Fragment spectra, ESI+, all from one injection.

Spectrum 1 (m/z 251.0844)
251.0842,100 = C12H15N2O2S+ (precursor)
236.0611,62 = C11H12N2O2S+•
171.0908,6
185.1073,4 = C12H13N2+ (loss of H2O2S)
171.1040,4
237.0643,4
152.0466,3
249.0689,3
98.9845,2
170.0964,2
143.0725,2
186.1122,2
159.0909,2
172.0958,2
-> [M+H]+ of C12H14N2O2S, probably Dansylamide, CN(C)c1cccc2c(S(N)(=O)=O)cccc12. Retention time: 12.0 min.
Candidates for C12H14N2O2S [M+H]+, with the chance of each: Dansylamide, CN(C)c1cccc2c(S(N)(=O)=O)cccc12 (0.76); other (0.24)

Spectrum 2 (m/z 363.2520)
149.0232,100 = C8H5O3+
57.0706,45 = C4H9+
234.0217,21
150.0267,3
-> [M+H]+ of C22H34O4; a weak lead is Diheptyl phthalate, CCCCCCCOC(=O)c1ccccc1C(=O)OCCCCCCC or something close to it. Retention time: 12.6 min.
Candidates for C22H34O4 [M+H]+, with the chance of each: Diisoheptyl phthalate, CC(C)CCCCOC(=O)c1ccccc1C(=O)OCCCCC(C)C (0.30); Diheptyl phthalate, CCCCCCCOC(=O)c1ccccc1C(=O)OCCCCCCC (0.13); bis(4,4-dimethylpentyl) benzene-1,2-dicarboxylate, CC(C)(C)CCCOC(=O)c1ccccc1C(=O)OCCCC(C)(C)C (0.08); bis(2-ethylpentyl) benzene-1,2-dicarboxylate, CCCC(CC)COC(=O)c1ccccc1C(=O)OCC(CC)CCC (0.05); bis(4-methylhexyl) benzene-1,2-dicarboxylate, CCC(C)CCCOC(=O)c1ccccc1C(=O)OCCCC(C)CC (0.05); other (0.39)

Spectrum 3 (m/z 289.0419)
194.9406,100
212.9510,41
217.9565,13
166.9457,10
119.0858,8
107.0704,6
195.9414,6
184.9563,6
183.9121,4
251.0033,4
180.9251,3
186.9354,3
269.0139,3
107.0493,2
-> Likely inorganic or metal-containing ion. Retention time: 12.7 min.

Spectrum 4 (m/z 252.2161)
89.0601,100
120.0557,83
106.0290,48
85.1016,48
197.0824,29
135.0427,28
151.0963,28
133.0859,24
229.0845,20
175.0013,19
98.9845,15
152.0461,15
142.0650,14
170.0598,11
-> C12H30NO4+; most likely C12H26O4 as [M+NH4]+. No structure assigned. Retention time: 13.3 min.

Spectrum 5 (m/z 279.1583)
149.0232,100 = C8H5O3+ (loss of C8H18O)
171.0138,41
225.0971,23
57.0706,14 = C4H9+
153.0032,11
207.0864,10
155.0188,7
209.1022,5
150.0266,4
172.0133,3
198.9578,3
137.0084,2
-> C16H23O4+; most likely C16H22O4 as [M+H]+. No structure assigned. Retention time: 13.5 min.
Candidates for C16H22O4 [M+H]+, with the chance of each: Dibutyl phthalate, CCCCOC(=O)c1ccccc1C(=O)OCCCC (0.30); Diisobutyl phthalate, CC(C)COC(=O)c1ccccc1C(=O)OCC(C)C (0.11); other (0.59)

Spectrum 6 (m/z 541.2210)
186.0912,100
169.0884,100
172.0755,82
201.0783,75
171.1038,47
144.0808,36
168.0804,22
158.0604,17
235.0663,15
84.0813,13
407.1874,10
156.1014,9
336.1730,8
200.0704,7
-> Low-mass fragments fit 144.0808 C10H10N+, 84.0813 C5H10N+. Retention time: 13.5 min.

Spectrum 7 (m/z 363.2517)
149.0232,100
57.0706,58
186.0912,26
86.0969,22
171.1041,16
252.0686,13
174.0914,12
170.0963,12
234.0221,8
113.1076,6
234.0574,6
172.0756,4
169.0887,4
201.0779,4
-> Low-mass fragments fit 170.0963 C12H12N+, 113.1076 C6H13N2+, 86.0969 C5H12N+, 57.0706 C4H9+. Retention time: 13.5 min.

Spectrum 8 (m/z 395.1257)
84.0812,100 = C5H10N+
220.9901,91
86.0969,73 = C5H12N+
323.1054,56 = C15H19N2O4S+ (loss of C3H4O2)
158.1174,41 = C8H16NO2+
250.0164,28 = C11H8NO4S+ (loss of C7H15NO2)
359.1056,24 = C18H19N2O4S+ (loss of 2 H2O)
306.0793,24 = C15H16NO4S+ (loss of C3H7NO2)
102.0552,22 = C4H8NO2+
242.1173,20 = C15H16NO2+ (loss of C3H7NO4S)
140.1067,15 = C8H14NO+
270.0579,12 = C15H12NO2S+ (loss of C3H11NO4)
331.1643,11
260.1277,11 = C15H18NO3+ (loss of C3H5NO3S)
-> C18H23N2O6S+; most likely C18H22N2O6S as [M+H]+. No structure assigned. Retention time: 13.6 min.

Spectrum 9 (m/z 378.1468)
86.0969,100 = C5H12N+
186.0911,39 = C12H12NO+ (loss of C6H12N2O3S)
378.1468,34 = C18H24N3O4S+ (precursor)
336.1736,32
170.0963,32 = C12H12N+
174.0912,17 = C11H12NO+
171.1041,16 = C12H13N+•
112.0759,14 = C6H10NO+
234.0578,11 = C12H12NO2S+ (loss of C6H12N2O2)
202.0860,8 = C12H12NO2+ (loss of C6H12N2O2S)
84.0812,7 = C5H10N+
248.0369,6
169.0887,6
250.0529,5 = C12H12NO3S+ (loss of C6H12N2O)
-> Ion formula probably C18H24N3O4S+. Retention time: 13.8 min.

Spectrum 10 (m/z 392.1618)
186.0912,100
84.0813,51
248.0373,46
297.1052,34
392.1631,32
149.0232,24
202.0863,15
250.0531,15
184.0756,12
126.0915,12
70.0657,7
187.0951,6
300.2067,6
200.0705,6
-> Low-mass fragments fit 126.0915 C7H12NO+, 84.0813 C5H10N+, 70.0657 C4H8N+. Commonly read as 84.0813 (lysine or pipecolate immonium), though other structures fit. Retention time: 13.9 min.

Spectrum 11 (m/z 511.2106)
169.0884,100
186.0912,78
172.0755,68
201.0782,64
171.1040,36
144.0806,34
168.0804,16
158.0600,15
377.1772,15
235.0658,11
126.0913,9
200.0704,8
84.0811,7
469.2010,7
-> Low-mass fragments fit 144.0806 C10H10N+, 126.0913 C7H12NO+, 84.0811 C5H10N+. Retention time: 14.8 min.

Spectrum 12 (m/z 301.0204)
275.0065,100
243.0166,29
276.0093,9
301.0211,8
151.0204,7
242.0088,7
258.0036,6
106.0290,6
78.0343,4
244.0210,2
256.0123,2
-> Tentative formulas, best first: C13H9N4OS2+, score 0.52. The first would be C13H8N4OS2 as [M+H]+. If C13H9N4OS2+: fragments: 275.0065 C11H7N4OS2+, 106.0290 C6H4NO+, 78.0343 C5H4N+. Retention time: 15.3 min.

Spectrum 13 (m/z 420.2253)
89.0602,100 = C4H9O2+
133.0859,52 = C6H13O3+
85.1017,50 = C6H13+
323.2426,16 = C16H35O6+ (loss of H3NO3S)
173.1535,12 = C10H21O2+
239.1483,12 = C10H23O6+ (loss of C6H15NO3S)
177.1119,12 = C8H17O4+
129.1272,9 = C8H17O+
149.0232,9 = C8H5O3+
57.0706,7 = C4H9+
71.0862,7 = C5H11+
69.0704,6 = C5H9+
151.0960,4 = C6H15O4+
73.0654,4
-> [M+NH4]+ of C16H34O9S; best candidate, uncertain: CCCCCCOCCOCCOCCOCCOCCOS(=O)(=O)O. Class: Organic sulfuric acids and derivatives. Retention time: 15.4 min.
Candidates for C16H34O9S [M+NH4]+, with the chance of each: CCCCCCOCCOCCOCCOCCOCCOS(=O)(=O)O (0.54); other (0.46)

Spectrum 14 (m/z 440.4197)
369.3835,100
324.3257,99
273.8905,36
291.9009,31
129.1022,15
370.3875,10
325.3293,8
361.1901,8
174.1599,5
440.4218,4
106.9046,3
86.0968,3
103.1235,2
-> Low-mass fragments fit 174.1599 C8H20N3O+, 129.1022 C6H13N2O+. Retention time: 15.6 min.

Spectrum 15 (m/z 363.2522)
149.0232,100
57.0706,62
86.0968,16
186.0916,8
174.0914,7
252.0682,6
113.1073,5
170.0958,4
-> Low-mass fragments fit 86.0968 C5H12N+, 57.0706 C4H9+. Commonly read as 86.0968 (leucine or isoleucine immonium), though other structures fit. Retention time: 15.8 min.

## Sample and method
Source given for the study: environmental samples
Method: carboxylic derivatization
Dataset: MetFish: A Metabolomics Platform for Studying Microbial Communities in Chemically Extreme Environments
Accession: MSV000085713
